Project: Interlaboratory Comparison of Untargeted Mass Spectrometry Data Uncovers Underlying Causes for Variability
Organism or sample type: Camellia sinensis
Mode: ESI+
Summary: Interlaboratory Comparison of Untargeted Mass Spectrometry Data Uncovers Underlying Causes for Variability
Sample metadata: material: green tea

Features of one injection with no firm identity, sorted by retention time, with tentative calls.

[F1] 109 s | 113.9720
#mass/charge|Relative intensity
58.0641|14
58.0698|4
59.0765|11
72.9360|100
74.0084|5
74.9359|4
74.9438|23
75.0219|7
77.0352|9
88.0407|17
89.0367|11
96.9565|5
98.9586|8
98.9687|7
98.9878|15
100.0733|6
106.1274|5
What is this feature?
Likely inorganic or metal-containing ion. Confidence 0.80.

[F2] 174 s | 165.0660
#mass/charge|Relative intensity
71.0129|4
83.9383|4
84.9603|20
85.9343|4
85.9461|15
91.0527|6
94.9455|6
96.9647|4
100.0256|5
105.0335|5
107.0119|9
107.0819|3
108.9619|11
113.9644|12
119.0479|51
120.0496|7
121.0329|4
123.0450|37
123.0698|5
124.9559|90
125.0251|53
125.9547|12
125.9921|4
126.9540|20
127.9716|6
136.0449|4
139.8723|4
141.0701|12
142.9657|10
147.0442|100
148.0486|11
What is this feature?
Likely inorganic or metal-containing ion. A better scan would help confirm this. Confidence 0.78.

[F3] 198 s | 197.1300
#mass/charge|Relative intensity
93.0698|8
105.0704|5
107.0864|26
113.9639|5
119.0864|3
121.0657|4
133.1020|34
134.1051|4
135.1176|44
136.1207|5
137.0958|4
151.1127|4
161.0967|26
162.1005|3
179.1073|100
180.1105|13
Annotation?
Tentative composition C10H17N2O2+.

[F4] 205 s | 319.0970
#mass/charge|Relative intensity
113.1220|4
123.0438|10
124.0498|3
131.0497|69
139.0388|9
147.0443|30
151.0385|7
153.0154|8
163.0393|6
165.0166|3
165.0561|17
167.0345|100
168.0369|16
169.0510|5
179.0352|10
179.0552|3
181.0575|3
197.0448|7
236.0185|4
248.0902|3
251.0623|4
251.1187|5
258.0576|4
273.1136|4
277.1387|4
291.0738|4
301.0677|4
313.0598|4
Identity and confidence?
Tentative composition C20H15O4+. A better scan would help confirm this. Confidence 0.65.
Peak formulas, by exact mass: 123.0438 C7H7O2+ | 131.0497 C9H7O+ | 139.0388 C7H7O3+ | 147.0443 C9H7O2+ | 151.0385 C8H7O3+ | 163.0393 C9H7O3+ | 165.0561 C9H9O3+ | 167.0345 C8H7O4+ | 169.0510 C8H9O4+ | 179.0352 C9H7O4+

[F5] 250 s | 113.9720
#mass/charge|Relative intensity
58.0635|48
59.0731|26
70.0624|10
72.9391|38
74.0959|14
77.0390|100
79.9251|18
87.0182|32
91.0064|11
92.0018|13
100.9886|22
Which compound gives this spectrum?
Likely inorganic or metal-containing ion. A better scan would help confirm this. Confidence 0.78.

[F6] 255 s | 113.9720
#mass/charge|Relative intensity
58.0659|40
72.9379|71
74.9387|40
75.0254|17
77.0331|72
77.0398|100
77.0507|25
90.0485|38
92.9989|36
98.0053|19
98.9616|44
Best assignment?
Likely inorganic or metal-containing ion. A better scan would help confirm this. Confidence 0.78.

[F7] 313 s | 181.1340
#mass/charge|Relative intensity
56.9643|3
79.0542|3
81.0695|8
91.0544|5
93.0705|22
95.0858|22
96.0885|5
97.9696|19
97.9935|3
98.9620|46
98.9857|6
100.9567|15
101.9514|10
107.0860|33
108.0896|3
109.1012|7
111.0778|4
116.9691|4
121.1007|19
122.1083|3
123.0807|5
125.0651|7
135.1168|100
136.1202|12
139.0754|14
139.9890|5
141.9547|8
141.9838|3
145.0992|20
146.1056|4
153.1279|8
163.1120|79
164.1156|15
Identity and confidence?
Tentative composition C10H17N2O+. This ion alone may not settle the call.

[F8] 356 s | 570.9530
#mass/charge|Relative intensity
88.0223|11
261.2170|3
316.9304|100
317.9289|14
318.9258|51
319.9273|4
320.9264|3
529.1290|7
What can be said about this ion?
Likely inorganic or metal-containing ion. Confidence 0.80.

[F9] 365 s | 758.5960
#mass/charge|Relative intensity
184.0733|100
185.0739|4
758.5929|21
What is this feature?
C43H85NO7P+; most likely C43H84NO7P as [M+H]+. No structure assigned. Class: Glycerophospholipids. Confidence 0.86.
Peak formulas, by exact mass: 184.0733 C5H15NO4P+

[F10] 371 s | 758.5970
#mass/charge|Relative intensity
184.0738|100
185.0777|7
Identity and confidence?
Tentative composition C43H85NO7P+.
Peak formulas, by exact mass: 184.0738 C5H15NO4P+

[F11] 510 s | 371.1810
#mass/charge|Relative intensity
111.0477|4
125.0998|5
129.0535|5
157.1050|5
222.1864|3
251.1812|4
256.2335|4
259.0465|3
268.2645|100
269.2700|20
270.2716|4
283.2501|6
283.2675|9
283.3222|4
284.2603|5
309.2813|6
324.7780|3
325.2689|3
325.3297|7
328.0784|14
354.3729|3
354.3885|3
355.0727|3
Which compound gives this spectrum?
Likely siloxane background ion. A better scan would help confirm this. Confidence 0.93.

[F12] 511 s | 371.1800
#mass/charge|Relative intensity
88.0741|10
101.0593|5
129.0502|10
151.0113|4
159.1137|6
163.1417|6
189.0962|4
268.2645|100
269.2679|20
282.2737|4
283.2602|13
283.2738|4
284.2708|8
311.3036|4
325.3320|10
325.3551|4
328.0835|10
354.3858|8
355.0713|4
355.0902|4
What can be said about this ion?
Likely siloxane background ion. A better scan would help confirm this. Confidence 0.93.

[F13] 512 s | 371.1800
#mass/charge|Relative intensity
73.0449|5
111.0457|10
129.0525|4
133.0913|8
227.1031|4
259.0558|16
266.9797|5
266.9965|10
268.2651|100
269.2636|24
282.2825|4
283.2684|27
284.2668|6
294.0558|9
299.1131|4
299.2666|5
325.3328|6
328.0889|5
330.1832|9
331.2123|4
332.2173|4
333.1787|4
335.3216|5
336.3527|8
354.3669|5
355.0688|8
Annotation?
Likely siloxane background ion. A better scan would help confirm this. Confidence 0.93.

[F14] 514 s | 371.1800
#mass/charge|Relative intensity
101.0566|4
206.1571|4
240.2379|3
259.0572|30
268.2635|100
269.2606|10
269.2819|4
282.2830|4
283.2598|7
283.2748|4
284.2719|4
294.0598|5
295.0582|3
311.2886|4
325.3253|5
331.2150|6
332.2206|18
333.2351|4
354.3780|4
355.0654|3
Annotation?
Likely siloxane background ion. A better scan would help confirm this. Confidence 0.93.

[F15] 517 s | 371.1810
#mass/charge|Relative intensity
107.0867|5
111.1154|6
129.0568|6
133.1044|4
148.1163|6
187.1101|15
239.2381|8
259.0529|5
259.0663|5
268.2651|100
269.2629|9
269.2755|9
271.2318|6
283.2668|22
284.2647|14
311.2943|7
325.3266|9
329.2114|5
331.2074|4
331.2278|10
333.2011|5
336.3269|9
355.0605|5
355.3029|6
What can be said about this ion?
Likely siloxane background ion. A better scan would help confirm this. Confidence 0.93.

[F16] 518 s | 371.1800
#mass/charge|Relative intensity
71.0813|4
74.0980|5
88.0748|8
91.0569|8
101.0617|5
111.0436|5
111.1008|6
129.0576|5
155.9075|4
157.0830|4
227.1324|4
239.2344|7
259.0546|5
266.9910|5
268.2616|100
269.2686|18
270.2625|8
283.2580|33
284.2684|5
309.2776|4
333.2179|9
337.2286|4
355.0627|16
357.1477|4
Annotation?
Likely siloxane background ion. A better scan would help confirm this. Confidence 0.93.
